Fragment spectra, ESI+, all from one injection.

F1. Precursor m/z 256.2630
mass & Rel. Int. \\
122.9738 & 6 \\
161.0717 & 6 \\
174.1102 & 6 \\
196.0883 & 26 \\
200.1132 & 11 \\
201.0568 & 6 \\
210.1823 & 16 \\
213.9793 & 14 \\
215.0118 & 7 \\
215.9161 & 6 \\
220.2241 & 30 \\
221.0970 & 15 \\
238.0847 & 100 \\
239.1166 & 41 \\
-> Best ion formula, uncertain: C16H34NO+. This scan alone may not settle the call. Much of the strong signal is not assigned to this ion. Retention time: 1073 s.

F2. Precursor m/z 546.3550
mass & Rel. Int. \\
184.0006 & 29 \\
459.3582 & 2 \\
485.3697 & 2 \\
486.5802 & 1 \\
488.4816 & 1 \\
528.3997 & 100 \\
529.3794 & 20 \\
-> Ion formula C28H53NO7P+; adduct and structure open. This scan alone may not settle the call. Much of the strong signal is not assigned to this ion. Retention time: 1107 s.

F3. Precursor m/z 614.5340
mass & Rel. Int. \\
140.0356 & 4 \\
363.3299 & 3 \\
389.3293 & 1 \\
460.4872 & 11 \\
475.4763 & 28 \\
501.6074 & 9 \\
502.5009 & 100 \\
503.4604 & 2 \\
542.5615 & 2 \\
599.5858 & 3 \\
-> Reads as inorganic or metal-containing ion. This scan alone may not settle the call. Retention time: 1164 s.

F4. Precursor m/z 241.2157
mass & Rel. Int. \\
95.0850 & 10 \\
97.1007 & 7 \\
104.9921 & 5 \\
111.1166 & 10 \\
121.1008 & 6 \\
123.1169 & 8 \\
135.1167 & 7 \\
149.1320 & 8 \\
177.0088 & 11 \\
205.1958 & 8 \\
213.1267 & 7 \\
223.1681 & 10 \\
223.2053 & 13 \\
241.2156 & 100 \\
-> Ion formula C15H29O2+; adduct and structure open. Retention time: 1071 s.

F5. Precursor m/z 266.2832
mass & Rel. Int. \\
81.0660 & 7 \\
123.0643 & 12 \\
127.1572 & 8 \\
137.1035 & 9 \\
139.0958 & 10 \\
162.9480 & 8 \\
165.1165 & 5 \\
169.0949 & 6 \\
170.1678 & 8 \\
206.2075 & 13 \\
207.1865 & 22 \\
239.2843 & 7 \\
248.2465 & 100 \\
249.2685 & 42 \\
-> Best ion formula, uncertain: C18H36N+. Much of the strong signal is not assigned to this ion. Retention time: 1134 s.

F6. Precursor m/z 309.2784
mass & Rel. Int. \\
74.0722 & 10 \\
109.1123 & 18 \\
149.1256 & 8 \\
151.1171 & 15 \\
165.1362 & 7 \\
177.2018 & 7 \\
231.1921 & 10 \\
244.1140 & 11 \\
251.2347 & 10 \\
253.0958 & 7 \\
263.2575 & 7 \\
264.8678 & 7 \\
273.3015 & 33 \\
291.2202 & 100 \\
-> Ion formula C20H37O2+; adduct and structure open. This scan alone may not settle the call. Much of the strong signal is not assigned to this ion. Retention time: 1099 s.

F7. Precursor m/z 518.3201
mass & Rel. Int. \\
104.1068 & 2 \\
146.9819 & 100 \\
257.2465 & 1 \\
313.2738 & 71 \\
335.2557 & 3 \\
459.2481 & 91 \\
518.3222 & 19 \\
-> A weak lead: LPC 16:0, C24H50NO7P, [M+Na]+. Retention time: 1077 s.
Peak assignments: 146.9819 = C2H5NaO4P+ | 313.2738 = C19H37O3+ | 459.2481 = C21H41NaO7P+ (C3H9N lost) | 518.3222 = C24H50NNaO7P+ (precursor)

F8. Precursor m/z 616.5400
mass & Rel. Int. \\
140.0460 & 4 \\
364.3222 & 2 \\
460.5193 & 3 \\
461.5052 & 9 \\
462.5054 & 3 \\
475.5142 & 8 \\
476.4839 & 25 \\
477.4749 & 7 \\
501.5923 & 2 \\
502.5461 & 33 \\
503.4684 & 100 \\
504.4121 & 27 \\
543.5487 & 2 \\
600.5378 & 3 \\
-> Reads as inorganic or metal-containing ion. This scan alone may not settle the call. Retention time: 1156 s.

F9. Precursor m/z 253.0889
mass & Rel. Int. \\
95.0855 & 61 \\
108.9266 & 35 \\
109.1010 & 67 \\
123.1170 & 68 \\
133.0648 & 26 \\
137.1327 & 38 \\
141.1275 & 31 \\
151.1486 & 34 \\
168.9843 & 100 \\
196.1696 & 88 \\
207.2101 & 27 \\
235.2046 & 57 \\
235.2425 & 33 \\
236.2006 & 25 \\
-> Low-mass fragments fit 123.1170 C9H15+, 109.1010 C8H13+, 95.0855 C7H11+. Retention time: 1118 s.

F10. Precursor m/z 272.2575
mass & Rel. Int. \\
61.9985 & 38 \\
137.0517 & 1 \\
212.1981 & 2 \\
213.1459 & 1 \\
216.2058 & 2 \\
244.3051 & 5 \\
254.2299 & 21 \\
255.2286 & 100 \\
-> Best ion formula, uncertain: C16H34NO2+. This scan alone may not settle the call. Retention time: 1087 s.

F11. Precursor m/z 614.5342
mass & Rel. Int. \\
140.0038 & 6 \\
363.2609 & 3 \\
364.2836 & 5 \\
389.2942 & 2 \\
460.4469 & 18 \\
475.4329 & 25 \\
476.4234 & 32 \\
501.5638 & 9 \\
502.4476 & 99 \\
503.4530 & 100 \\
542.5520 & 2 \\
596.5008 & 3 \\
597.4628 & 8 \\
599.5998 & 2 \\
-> Reads as inorganic or metal-containing ion. This scan alone may not settle the call. Retention time: 1109 s.

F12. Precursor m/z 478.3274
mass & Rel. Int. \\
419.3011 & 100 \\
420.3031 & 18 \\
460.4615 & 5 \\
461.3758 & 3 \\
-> Ion formula C24H49NO6P+; adduct and structure open. This scan alone may not settle the call. Retention time: 1124 s.

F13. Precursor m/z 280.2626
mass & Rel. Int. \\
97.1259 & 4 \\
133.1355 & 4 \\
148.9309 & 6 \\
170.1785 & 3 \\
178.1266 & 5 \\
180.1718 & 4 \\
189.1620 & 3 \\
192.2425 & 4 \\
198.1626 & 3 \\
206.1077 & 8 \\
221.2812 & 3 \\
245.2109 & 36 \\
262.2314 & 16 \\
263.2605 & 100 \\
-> Best ion formula, uncertain: C18H34NO+. Retention time: 1162 s.

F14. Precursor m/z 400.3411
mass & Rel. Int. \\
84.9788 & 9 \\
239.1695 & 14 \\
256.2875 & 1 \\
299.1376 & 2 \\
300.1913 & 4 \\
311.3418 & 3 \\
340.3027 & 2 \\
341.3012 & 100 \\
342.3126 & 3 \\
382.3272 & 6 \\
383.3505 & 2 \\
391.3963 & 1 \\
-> Ion formula C23H46NO4+; adduct and structure open. Much of the strong signal is not assigned to this ion. Retention time: 1157 s.

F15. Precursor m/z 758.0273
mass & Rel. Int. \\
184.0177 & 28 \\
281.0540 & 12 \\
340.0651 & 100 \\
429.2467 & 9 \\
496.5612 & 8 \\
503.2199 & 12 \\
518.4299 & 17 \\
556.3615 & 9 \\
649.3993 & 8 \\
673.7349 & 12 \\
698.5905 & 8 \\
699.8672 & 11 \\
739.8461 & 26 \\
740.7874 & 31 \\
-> Reads as siloxane background ion. This scan alone may not settle the call. Retention time: 1077 s.

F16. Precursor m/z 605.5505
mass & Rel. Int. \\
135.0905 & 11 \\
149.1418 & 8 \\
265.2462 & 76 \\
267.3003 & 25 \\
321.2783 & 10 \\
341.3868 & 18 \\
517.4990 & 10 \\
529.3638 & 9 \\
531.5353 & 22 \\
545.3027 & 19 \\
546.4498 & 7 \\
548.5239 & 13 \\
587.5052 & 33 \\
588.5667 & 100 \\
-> Ion formula C39H73O4+; adduct and structure open. This scan alone may not settle the call. Retention time: 1108 s.

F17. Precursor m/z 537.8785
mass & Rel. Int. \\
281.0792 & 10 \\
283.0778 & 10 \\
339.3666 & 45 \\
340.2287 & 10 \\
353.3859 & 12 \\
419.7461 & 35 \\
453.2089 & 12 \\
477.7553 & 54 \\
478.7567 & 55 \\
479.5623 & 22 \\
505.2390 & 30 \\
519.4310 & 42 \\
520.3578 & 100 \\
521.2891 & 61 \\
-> Reads as inorganic or metal-containing ion. This scan alone may not settle the call. Retention time: 1102 s.

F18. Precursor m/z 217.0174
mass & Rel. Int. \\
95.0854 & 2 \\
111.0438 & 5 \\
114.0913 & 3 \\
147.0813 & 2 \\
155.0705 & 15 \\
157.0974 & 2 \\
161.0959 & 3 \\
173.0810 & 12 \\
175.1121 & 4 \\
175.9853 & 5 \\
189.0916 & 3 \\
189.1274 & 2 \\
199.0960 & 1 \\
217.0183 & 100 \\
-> Unassigned. Retention time: 1089 s.

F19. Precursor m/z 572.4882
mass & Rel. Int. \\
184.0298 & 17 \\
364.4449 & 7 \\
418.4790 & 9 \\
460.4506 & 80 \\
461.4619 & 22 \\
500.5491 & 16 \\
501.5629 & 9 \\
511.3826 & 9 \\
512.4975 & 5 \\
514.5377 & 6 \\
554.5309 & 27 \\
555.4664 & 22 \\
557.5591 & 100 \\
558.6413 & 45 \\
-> Best ion formula, uncertain: C33H66NO6+. This scan alone may not settle the call. Retention time: 1127 s.

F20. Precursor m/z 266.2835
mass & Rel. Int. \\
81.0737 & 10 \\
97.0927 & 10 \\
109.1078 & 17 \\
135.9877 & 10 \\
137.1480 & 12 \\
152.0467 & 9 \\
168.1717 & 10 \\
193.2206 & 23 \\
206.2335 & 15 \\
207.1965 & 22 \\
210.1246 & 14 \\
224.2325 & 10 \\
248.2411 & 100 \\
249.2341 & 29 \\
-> Best ion formula, uncertain: C18H36N+. Much of the strong signal is not assigned to this ion. Retention time: 1071 s.

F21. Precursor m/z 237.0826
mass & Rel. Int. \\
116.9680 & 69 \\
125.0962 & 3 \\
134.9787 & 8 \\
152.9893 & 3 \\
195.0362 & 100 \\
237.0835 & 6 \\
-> Likely calcium adduct ion: CaC8H21O3S+. Retention time: 1147 s.

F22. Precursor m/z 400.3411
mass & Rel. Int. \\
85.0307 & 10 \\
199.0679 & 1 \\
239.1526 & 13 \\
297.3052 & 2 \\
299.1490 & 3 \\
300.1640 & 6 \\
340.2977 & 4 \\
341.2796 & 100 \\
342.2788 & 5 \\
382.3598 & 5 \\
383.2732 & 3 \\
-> Best ion formula, uncertain: C23H46NO4+. Much of the strong signal is not assigned to this ion. Retention time: 1095 s.

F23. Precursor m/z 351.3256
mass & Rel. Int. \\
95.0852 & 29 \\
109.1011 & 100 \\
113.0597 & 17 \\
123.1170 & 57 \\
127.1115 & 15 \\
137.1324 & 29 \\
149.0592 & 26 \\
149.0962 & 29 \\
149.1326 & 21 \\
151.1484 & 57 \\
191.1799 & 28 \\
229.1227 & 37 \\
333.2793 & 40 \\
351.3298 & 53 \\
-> C23H43O2+; most likely C23H42O2 as [M+H]+. No structure assigned. Retention time: 1080 s.
Peak assignments: 95.0852 = C7H11+ | 109.1011 = C8H13+ | 113.0597 = C6H9O2+ | 123.1170 = C9H15+ | 127.1115 = C8H15O+ | 137.1324 = C10H17+ | 149.0962 = C10H13O+ | 149.1326 = C11H17+ | 151.1484 = C11H19+ | 191.1799 = C14H23+ (C9H20O2 lost) | 351.3298 = C23H43O2+ (precursor)

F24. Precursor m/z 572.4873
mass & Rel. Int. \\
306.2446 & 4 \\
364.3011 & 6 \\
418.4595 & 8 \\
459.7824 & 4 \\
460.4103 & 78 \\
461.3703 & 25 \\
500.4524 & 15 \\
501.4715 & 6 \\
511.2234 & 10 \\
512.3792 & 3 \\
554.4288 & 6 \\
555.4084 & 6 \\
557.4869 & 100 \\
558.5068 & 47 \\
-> Best ion formula, uncertain: C33H66NO6+. This scan alone may not settle the call. Retention time: 1061 s.

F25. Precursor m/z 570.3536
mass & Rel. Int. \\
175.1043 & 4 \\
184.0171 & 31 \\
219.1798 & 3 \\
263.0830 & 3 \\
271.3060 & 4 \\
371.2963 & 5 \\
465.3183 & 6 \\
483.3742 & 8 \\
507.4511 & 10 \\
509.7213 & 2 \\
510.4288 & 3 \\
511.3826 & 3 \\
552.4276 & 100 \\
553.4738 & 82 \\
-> Ion formula C30H53NO7P+; adduct and structure open. This scan alone may not settle the call. Much of the strong signal is not assigned to this ion. Retention time: 1062 s.

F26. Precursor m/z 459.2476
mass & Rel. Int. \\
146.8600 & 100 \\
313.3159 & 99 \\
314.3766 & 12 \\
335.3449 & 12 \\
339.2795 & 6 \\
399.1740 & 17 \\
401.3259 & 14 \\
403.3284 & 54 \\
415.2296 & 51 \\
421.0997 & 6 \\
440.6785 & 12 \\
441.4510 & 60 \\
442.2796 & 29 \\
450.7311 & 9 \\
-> Best ion formula, uncertain: C21H41NaO7P+. This scan alone may not settle the call. Retention time: 1131 s.

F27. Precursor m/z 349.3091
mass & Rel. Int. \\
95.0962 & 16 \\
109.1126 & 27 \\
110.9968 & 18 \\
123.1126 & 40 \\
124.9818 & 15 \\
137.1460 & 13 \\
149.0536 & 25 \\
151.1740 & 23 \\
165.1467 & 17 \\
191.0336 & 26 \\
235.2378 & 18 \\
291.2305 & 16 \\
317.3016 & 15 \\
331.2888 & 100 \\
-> Best ion formula, uncertain: C23H41O2+. This scan alone may not settle the call. Much of the strong signal is not assigned to this ion. Retention time: 1070 s.

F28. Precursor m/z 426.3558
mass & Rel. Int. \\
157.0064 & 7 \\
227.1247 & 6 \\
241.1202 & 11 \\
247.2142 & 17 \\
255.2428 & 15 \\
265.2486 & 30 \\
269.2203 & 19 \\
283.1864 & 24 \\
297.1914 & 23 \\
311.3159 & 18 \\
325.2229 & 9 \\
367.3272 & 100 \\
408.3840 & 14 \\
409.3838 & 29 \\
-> Best ion formula, uncertain: C25H48NO4+. This scan alone may not settle the call. Retention time: 1161 s.

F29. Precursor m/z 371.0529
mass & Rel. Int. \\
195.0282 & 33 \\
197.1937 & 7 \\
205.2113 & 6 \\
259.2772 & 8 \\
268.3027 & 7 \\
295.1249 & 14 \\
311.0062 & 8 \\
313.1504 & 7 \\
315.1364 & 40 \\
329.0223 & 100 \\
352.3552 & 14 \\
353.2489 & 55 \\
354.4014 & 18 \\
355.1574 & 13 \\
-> Reads as metal adduct ion. This scan alone may not settle the call. Retention time: 1082 s.

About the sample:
Organism: Homo sapiens
MS platform: LTQ Orbitrap Velos
Method: lipidomics, positive mode
Time: 0 hours
Material: Calu-3 2B4 cells
Treatment: icMERS-CoV infection
Project: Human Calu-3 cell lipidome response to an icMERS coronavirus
